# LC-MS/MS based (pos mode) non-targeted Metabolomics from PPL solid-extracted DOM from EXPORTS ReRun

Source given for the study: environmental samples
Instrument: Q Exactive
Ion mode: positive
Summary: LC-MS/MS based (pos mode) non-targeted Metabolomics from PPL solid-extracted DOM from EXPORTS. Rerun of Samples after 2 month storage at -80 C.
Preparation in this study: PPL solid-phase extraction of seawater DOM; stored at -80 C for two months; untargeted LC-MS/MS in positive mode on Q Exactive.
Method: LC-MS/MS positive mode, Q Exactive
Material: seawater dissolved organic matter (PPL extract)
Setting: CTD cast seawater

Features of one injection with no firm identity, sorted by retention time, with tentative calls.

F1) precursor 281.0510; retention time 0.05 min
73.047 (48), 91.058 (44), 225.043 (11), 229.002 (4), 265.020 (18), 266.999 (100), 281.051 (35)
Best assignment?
Reads as siloxane background ion. Confidence 0.95.

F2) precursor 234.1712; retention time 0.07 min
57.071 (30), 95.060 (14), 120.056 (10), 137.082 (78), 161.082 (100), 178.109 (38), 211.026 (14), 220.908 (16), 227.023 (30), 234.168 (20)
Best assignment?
C12H20N5+; most likely C12H19N5 as [M+H]+. No structure assigned. Confidence 0.75.
Assigned peaks: 57.071 C4H9+ | 95.060 C5H7N2+ | 120.056 C6H6N3+ | 137.082 C6H9N4+ | 161.082 C8H9N4+ | 178.109 C8H12N5+

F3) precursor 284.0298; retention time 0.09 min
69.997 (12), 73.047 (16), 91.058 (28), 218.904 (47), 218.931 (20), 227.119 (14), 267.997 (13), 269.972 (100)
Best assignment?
Reads as inorganic or metal-containing ion. Confidence 0.80.
